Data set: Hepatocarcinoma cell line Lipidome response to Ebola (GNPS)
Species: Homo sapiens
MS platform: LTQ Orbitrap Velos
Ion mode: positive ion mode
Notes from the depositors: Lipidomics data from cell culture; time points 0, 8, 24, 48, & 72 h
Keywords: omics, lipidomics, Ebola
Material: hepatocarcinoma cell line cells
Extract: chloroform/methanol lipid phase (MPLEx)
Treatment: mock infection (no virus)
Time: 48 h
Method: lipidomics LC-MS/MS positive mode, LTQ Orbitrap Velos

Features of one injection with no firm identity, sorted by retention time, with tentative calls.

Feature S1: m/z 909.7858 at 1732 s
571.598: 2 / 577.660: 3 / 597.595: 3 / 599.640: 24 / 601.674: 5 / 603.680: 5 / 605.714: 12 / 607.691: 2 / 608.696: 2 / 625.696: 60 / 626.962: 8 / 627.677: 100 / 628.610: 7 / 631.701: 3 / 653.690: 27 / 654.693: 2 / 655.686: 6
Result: The ion is C57H106NaO6+. A better scan would help confirm this.

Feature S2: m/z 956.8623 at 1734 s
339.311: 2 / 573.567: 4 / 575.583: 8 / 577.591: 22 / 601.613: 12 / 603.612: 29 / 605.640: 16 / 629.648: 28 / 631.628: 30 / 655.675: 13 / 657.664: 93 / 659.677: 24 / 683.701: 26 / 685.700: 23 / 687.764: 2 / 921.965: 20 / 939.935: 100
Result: Best ion formula, uncertain: C61H114NO6+.

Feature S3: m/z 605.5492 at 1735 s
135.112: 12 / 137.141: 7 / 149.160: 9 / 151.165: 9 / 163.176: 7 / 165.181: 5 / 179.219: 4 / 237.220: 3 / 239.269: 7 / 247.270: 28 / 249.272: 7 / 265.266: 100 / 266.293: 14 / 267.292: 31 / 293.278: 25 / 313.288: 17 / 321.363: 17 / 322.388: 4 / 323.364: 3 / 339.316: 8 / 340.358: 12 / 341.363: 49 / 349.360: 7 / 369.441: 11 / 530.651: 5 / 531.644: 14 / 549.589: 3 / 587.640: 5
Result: Best ion formula, uncertain: C39H73O4+.

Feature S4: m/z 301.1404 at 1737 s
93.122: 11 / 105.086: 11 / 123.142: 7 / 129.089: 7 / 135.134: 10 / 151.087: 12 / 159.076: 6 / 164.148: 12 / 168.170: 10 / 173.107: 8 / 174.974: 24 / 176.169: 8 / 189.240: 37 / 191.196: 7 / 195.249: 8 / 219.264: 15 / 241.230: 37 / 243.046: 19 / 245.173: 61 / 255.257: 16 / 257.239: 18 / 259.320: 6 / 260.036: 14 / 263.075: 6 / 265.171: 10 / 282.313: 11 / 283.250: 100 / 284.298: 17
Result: The ion is C16H22NaO4+. Another ion of the same compound would help confirm this. Much of the strong signal is not assigned to this ion.

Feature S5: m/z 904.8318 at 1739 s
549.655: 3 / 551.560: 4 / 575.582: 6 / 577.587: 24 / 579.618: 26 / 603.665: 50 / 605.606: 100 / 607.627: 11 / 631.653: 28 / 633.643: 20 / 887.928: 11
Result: The ion is C57H110NO6+. A better scan would help confirm this.

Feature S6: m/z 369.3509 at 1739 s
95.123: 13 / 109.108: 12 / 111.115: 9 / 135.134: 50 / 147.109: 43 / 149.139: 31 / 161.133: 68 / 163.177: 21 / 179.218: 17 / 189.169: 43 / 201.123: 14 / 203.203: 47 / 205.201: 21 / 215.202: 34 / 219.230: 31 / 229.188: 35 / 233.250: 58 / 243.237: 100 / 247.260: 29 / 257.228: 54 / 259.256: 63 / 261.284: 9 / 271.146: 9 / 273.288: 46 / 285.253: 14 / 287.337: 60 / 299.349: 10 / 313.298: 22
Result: Best ion formula, uncertain: C27H45+. A better scan would help confirm this. Much of the strong signal is not assigned to this ion.

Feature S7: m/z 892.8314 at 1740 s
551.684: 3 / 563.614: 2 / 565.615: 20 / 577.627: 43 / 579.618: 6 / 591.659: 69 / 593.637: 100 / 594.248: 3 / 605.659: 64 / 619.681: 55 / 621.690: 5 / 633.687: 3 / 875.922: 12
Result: Best ion formula, uncertain: C56H110NO6+.

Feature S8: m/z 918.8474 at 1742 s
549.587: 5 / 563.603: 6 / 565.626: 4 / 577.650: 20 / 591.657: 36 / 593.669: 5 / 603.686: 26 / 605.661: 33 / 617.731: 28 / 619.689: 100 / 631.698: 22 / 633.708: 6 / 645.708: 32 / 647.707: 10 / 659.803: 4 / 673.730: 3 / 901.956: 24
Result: The ion is C58H112NO6+. A better scan would help confirm this.

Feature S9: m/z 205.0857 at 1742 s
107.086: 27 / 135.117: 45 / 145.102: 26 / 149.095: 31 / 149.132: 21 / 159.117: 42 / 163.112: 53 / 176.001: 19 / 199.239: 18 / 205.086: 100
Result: The ion is C12H13O3+. A better scan would help confirm this.

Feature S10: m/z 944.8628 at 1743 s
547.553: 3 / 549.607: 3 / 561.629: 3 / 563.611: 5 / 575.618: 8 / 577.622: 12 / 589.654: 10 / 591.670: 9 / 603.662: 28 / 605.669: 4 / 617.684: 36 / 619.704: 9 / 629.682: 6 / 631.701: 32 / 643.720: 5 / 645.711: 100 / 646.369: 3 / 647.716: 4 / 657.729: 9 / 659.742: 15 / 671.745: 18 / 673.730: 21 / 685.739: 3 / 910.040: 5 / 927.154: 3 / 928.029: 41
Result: Best ion formula, uncertain: C60H114NO6+.

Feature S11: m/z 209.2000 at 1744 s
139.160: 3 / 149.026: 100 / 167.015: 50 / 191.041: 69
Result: Reads as siloxane background ion. A better scan would help confirm this. (p = 0.79)

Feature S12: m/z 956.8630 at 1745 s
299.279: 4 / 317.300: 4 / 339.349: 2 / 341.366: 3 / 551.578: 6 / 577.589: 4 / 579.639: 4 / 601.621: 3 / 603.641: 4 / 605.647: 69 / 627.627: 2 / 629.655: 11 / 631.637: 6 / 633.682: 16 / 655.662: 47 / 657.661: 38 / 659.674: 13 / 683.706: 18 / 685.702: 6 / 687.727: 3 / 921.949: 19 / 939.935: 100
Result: Best ion formula, uncertain: C61H114NO6+.

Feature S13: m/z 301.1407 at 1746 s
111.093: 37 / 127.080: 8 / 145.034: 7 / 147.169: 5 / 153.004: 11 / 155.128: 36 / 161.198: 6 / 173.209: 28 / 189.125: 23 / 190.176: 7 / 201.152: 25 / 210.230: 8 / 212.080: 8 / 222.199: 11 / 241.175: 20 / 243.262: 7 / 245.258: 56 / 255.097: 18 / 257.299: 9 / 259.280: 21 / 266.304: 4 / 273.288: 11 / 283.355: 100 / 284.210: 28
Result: The ion is C16H22NaO4+. Another ion of the same compound would help confirm this. Much of the strong signal is not assigned to this ion.

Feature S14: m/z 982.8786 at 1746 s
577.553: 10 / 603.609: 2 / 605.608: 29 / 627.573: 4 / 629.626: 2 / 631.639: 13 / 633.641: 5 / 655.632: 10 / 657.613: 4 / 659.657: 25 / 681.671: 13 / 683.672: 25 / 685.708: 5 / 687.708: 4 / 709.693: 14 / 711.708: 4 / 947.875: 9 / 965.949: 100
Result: Best ion formula, uncertain: C63H116NO6+.

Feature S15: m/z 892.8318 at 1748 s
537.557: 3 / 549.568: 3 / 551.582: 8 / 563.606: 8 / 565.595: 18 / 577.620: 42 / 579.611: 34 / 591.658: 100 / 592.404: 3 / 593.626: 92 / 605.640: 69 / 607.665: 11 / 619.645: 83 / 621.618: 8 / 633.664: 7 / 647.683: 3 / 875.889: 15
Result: Best ion formula, uncertain: C56H110NO6+. A better scan would help confirm this.

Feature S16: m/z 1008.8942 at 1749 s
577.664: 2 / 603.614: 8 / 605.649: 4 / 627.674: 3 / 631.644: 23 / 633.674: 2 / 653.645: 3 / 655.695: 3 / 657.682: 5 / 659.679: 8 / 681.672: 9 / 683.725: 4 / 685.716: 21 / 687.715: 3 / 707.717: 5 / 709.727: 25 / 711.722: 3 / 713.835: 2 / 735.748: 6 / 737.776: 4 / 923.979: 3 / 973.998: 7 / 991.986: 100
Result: Best ion formula, uncertain: C65H118NO6+. Much of the strong signal is not assigned to this ion.

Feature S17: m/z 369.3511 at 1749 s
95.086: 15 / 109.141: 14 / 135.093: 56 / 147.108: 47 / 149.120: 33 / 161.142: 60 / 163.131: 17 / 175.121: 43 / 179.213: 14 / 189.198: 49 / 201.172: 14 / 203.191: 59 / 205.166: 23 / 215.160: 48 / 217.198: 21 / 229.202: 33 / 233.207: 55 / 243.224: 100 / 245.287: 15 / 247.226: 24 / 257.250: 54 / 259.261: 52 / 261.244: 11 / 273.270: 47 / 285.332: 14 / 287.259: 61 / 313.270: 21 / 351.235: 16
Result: Best ion formula, uncertain: C27H45+. A better scan would help confirm this. Much of the strong signal is not assigned to this ion.

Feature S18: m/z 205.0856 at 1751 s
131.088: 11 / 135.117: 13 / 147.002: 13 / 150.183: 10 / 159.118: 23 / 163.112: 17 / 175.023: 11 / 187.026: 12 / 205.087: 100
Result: Best ion formula, uncertain: C12H13O3+. A better scan would help confirm this.

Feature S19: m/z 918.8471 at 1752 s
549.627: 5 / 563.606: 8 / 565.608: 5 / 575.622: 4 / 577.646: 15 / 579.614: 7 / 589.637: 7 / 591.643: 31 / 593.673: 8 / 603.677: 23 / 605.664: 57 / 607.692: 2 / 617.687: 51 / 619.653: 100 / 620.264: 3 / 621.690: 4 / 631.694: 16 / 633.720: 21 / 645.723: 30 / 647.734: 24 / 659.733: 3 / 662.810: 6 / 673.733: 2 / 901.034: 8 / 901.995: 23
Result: Best ion formula, uncertain: C58H112NO6+.
